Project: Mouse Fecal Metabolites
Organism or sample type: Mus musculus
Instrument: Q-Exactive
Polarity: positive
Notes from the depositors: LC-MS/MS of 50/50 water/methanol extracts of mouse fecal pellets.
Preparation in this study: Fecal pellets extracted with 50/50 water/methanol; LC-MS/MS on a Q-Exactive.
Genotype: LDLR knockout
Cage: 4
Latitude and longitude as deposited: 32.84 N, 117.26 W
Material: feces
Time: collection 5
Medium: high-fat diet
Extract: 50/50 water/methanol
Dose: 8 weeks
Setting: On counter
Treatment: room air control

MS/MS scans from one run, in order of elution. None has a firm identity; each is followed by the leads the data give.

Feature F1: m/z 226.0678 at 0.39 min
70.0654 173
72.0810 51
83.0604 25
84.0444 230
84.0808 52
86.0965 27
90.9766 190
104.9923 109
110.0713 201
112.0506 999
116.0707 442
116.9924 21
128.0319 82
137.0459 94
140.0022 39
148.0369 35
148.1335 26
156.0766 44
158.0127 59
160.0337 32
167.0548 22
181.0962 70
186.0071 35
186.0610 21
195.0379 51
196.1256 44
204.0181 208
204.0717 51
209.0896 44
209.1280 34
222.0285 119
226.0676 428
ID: Tentative composition C8H13NNaO5+. Another ion of the same compound would help confirm this. (p = 0.82).
Peak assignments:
- m/z 226.0676 C8H13NNaO5+ precursor
- m/z 128.0319 C3H7NNaO3+
- m/z 116.0707 C5H10NO2+
- m/z 84.0808 C5H10N+
- m/z 84.0444 C4H6NO+
- m/z 72.0810 C4H10N+
- m/z 70.0654 C4H8N+

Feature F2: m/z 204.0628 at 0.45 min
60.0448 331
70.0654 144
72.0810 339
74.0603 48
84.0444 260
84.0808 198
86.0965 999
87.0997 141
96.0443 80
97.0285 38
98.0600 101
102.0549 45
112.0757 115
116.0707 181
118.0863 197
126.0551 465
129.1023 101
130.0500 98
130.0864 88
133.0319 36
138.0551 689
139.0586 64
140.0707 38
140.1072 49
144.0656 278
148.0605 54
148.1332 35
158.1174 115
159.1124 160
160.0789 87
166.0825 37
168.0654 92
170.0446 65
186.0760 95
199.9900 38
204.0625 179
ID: Composition C9H11NNaO3+; not identified further. Another ion of the same compound would help confirm this. (p = 0.92).
Peak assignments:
- m/z 204.0625 C9H11NNaO3+ precursor
- m/z 168.0654 C8H10NO3+
- m/z 144.0656 C6H10NO3+
- m/z 138.0551 C7H8NO2+
- m/z 130.0500 C5H8NO3+
- m/z 126.0551 C6H8NO2+
- m/z 116.0707 C5H10NO2+
- m/z 112.0757 C6H10NO+
- m/z 102.0549 C4H8NO2+
- m/z 98.0600 C5H8NO+
- m/z 96.0443 C5H6NO+
- m/z 84.0808 C5H10N+
- m/z 84.0444 C4H6NO+
- m/z 74.0603 C3H8NO+
- m/z 70.0654 C4H8N+
- m/z 60.0448 C2H6NO+

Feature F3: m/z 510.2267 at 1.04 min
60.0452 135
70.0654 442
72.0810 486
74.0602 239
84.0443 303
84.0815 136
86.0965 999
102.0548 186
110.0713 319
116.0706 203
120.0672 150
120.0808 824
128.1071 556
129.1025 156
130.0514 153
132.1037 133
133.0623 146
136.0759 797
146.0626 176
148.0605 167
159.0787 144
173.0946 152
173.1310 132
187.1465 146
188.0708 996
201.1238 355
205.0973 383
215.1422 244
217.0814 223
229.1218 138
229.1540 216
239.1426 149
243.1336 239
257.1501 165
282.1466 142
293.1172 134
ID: Fragments with one fitting formula: 120.0808 C8H10N+, 116.0706 C5H10NO2+, 102.0548 C4H8NO2+, 86.0965 C5H12N+, 84.0815 C5H10N+, 84.0443 C4H6NO+, 74.0602 C3H8NO+, 72.0810 C4H10N+, 70.0654 C4H8N+, 60.0452 C2H6NO+.

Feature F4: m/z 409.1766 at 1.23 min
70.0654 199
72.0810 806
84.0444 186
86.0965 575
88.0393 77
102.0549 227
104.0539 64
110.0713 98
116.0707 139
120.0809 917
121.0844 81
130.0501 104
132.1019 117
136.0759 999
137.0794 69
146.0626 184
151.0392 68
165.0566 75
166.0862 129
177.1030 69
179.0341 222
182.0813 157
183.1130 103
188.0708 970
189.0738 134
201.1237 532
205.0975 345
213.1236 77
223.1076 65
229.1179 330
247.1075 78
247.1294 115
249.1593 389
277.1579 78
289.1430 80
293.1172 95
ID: Fragments with one fitting formula: 130.0501 C5H8NO3+, 120.0809 C8H10N+, 116.0707 C5H10NO2+, 102.0549 C4H8NO2+, 88.0393 C3H6NO2+, 86.0965 C5H12N+, 84.0444 C4H6NO+, 72.0810 C4H10N+, 70.0654 C4H8N+. Formula candidates: C23H25N2O5+ (93% of fragment height).

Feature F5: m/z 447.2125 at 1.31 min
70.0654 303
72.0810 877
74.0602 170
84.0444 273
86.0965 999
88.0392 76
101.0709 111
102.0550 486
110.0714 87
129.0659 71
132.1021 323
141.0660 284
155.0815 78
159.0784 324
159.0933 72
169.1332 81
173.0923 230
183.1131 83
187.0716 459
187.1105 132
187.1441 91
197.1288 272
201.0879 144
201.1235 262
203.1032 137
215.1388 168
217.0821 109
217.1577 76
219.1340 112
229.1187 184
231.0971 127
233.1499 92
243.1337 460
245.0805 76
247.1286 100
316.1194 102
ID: Fragments with one fitting formula: 102.0550 C4H8NO2+, 101.0709 C4H9N2O+, 88.0392 C3H6NO2+, 86.0965 C5H12N+, 84.0444 C4H6NO+, 74.0602 C3H8NO+, 72.0810 C4H10N+, 70.0654 C4H8N+. Formula candidates: C23H31N2O7+ (95% of fragment height).

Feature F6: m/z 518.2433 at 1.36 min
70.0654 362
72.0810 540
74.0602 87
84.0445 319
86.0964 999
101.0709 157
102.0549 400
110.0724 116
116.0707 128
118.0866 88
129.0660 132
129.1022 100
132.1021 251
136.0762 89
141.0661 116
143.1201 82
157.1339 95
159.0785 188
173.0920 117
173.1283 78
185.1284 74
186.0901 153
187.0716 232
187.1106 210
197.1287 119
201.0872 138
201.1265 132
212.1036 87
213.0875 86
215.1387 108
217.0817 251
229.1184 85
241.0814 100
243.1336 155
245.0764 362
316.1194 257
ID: Tentative composition C21H36N5O10+. A better scan would help confirm this. (p = 0.67).
Peak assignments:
- m/z 245.0764 C9H13N2O6+
- m/z 243.1336 C11H19N2O4+
- m/z 241.0814 C10H13N2O5+
- m/z 229.1184 C10H17N2O4+
- m/z 217.0817 C8H13N2O5+
- m/z 215.1387 C10H19N2O3+
- m/z 213.0875 C9H13N2O4+
- m/z 212.1036 C9H14N3O3+
- m/z 201.1265 C14H17O+
- m/z 201.0872 C8H13N2O4+
- m/z 197.1287 C10H17N2O2+
- m/z 187.0716 C7H11N2O4+
- m/z 185.1284 C9H17N2O2+
- m/z 173.1283 C8H17N2O2+
- m/z 173.0920 C7H13N2O3+
- m/z 159.0785 C9H9N3+•
- m/z 157.1339 C8H17N2O+
- m/z 141.0661 C6H9N2O2+
- m/z 136.0762 C8H10NO+
- m/z 132.1021 C6H14NO2+
- m/z 129.1022 C6H13N2O+
- m/z 129.0660 C5H9N2O2+
- m/z 118.0866 C5H12NO2+
- m/z 116.0707 C5H10NO2+
- m/z 102.0549 C4H8NO2+
- m/z 101.0709 C4H9N2O+
- m/z 86.0964 C5H12N+
- m/z 84.0445 C4H6NO+
- m/z 74.0602 C3H8NO+
- m/z 72.0810 C4H10N+
- m/z 70.0654 C4H8N+

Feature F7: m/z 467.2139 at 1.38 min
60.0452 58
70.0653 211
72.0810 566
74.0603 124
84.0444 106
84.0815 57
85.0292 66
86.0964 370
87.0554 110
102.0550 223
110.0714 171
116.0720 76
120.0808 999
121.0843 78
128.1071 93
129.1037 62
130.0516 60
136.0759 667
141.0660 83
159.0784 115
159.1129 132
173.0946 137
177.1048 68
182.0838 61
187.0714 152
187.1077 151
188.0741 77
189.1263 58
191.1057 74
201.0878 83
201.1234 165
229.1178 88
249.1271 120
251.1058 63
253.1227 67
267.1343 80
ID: Fragments with one fitting formula: 120.0808 C8H10N+, 102.0550 C4H8NO2+, 87.0554 C3H7N2O+, 86.0964 C5H12N+, 85.0292 C4H5O2+, 84.0815 C5H10N+, 84.0444 C4H6NO+, 74.0603 C3H8NO+, 72.0810 C4H10N+, 70.0653 C4H8N+, 60.0452 C2H6NO+.

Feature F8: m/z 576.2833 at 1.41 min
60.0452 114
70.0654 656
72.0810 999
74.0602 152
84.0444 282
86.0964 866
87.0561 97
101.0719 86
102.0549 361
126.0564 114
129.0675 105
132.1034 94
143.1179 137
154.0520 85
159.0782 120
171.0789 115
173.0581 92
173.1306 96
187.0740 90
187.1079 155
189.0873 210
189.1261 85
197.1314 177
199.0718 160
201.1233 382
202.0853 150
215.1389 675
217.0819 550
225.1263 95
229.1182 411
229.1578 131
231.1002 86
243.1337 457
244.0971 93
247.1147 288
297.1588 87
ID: Fragments with one fitting formula: 102.0549 C4H8NO2+, 101.0719 C4H9N2O+, 87.0561 C3H7N2O+, 86.0964 C5H12N+, 84.0444 C4H6NO+, 74.0602 C3H8NO+, 72.0810 C4H10N+, 70.0654 C4H8N+, 60.0452 C2H6NO+.

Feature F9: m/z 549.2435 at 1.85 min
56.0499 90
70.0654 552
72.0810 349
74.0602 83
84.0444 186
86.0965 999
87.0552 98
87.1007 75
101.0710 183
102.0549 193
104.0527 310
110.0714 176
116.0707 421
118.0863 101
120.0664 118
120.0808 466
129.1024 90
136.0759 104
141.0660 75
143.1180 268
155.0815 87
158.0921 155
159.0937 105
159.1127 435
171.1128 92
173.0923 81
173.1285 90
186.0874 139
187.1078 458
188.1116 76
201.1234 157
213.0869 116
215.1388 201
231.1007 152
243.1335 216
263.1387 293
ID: Fragments with one fitting formula: 120.0808 C8H10N+, 118.0863 C5H12NO2+, 116.0707 C5H10NO2+, 102.0549 C4H8NO2+, 101.0710 C4H9N2O+, 87.0552 C3H7N2O+, 86.0965 C5H12N+, 84.0444 C4H6NO+, 74.0602 C3H8NO+, 72.0810 C4H10N+, 70.0654 C4H8N+, 56.0499 C3H6N+.

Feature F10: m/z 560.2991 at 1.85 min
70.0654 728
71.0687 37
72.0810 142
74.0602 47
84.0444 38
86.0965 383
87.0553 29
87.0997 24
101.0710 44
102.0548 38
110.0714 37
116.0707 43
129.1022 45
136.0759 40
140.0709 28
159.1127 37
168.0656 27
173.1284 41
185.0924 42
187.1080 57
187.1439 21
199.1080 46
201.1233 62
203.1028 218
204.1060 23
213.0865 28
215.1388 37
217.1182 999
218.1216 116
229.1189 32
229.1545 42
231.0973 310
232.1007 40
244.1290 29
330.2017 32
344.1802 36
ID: Fragments with one fitting formula: 86.0965 C5H12N+, 72.0810 C4H10N+, 70.0654 C4H8N+.

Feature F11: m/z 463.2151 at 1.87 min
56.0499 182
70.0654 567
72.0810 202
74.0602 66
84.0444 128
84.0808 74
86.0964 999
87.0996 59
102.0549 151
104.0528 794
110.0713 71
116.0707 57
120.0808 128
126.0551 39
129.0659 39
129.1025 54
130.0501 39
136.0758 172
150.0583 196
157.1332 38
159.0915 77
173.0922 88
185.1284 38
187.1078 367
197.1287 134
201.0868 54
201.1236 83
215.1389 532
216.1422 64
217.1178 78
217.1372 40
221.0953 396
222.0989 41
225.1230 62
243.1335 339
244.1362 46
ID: Fragments with one fitting formula: 159.0915 C10H11N2+, 120.0808 C8H10N+, 116.0707 C5H10NO2+, 102.0549 C4H8NO2+, 86.0964 C5H12N+, 84.0808 C5H10N+, 84.0444 C4H6NO+, 74.0602 C3H8NO+, 72.0810 C4H10N+, 70.0654 C4H8N+, 56.0499 C3H6N+.

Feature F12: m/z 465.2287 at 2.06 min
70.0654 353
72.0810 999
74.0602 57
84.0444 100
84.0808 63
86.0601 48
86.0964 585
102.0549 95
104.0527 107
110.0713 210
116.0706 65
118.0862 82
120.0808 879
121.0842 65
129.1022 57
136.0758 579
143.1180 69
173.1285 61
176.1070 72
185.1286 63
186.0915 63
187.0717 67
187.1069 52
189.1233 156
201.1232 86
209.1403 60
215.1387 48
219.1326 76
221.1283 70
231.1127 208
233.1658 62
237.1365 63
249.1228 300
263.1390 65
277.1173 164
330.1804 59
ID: Tentative composition C20H34N4NaO7+. Another ion of the same compound would help confirm this. (p = 0.77).
Peak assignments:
- m/z 233.1658 C14H21N2O+
- m/z 221.1283 C12H17N2O2+
- m/z 219.1326 C9H19N2O4+
- m/z 215.1387 C10H19N2O3+
- m/z 209.1403 C10H17N4O+
- m/z 201.1232 C9H17N2O3+
- m/z 189.1233 C8H17N2O3+
- m/z 187.1069 C8H15N2O3+
- m/z 186.0915 C12H12NO+
- m/z 185.1286 C9H17N2O2+
- m/z 176.1070 C11H14NO+
- m/z 173.1285 C8H17N2O2+
- m/z 143.1180 C7H15N2O+
- m/z 136.0758 C8H10NO+
- m/z 129.1022 C6H13N2O+
- m/z 120.0808 C8H10N+
- m/z 118.0862 C5H12NO2+
- m/z 116.0706 C5H10NO2+
- m/z 110.0713 C5H8N3+
- m/z 102.0549 C4H8NO2+
- m/z 86.0964 C5H12N+
- m/z 86.0601 C4H8NO+
- m/z 84.0808 C5H10N+
- m/z 84.0444 C4H6NO+
- m/z 74.0602 C3H8NO+
- m/z 72.0810 C4H10N+
- m/z 70.0654 C4H8N+

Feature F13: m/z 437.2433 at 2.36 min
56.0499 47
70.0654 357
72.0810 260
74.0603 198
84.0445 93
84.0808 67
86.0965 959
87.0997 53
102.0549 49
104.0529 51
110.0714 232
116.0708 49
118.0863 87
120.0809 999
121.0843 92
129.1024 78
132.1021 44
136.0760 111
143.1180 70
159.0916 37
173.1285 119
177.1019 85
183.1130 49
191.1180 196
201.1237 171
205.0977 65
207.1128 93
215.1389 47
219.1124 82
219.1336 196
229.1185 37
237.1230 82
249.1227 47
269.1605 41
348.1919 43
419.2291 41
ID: Tentative composition C21H33N4O6+. (p = 0.52).
Peak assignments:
- m/z 419.2291 C21H31N4O5+
- m/z 348.1919 C18H26N3O4+
- m/z 269.1605 C12H21N4O3+
- m/z 249.1227 C13H17N2O3+
- m/z 237.1230 C12H17N2O3+
- m/z 219.1336 C9H19N2O4+
- m/z 219.1124 C12H15N2O2+
- m/z 215.1389 C10H19N2O3+
- m/z 207.1128 C11H15N2O2+
- m/z 205.0977 C11H13N2O2+
- m/z 201.1237 C9H17N2O3+
- m/z 191.1180 C11H15N2O+
- m/z 183.1130 C9H15N2O2+
- m/z 177.1019 C10H13N2O+
- m/z 173.1285 C8H17N2O2+
- m/z 143.1180 C7H15N2O+
- m/z 136.0760 C8H10NO+
- m/z 132.1021 C6H14NO2+
- m/z 129.1024 C6H13N2O+
- m/z 120.0809 C8H10N+
- m/z 118.0863 C5H12NO2+
- m/z 116.0708 C5H10NO2+
- m/z 110.0714 C5H8N3+
- m/z 102.0549 C4H8NO2+
- m/z 86.0965 C5H12N+
- m/z 84.0808 C5H10N+
- m/z 84.0445 C4H6NO+
- m/z 74.0603 C3H8NO+
- m/z 72.0810 C4H10N+
- m/z 70.0654 C4H8N+
- m/z 56.0499 C3H6N+

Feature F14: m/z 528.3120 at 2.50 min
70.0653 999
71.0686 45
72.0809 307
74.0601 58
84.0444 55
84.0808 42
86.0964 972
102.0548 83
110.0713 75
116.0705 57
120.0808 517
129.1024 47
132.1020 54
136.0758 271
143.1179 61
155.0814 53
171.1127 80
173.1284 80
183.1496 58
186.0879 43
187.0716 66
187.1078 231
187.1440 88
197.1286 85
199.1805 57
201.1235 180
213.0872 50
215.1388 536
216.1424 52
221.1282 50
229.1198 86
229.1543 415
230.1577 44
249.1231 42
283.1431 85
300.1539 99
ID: Fragments with one fitting formula: 120.0808 C8H10N+, 116.0705 C5H10NO2+, 102.0548 C4H8NO2+, 86.0964 C5H12N+, 84.0444 C4H6NO+, 74.0601 C3H8NO+, 72.0809 C4H10N+, 70.0653 C4H8N+.

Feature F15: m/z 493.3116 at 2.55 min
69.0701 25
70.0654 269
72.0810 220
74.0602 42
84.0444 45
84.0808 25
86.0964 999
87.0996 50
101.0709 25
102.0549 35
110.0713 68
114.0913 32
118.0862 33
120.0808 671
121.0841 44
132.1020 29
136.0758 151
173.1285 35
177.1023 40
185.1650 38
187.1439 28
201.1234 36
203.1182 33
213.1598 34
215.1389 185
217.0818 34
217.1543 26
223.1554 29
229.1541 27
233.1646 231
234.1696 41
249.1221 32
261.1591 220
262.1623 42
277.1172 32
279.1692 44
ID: Fragments with one fitting formula: 120.0808 C8H10N+, 86.0964 C5H12N+, 72.0810 C4H10N+, 70.0654 C4H8N+.
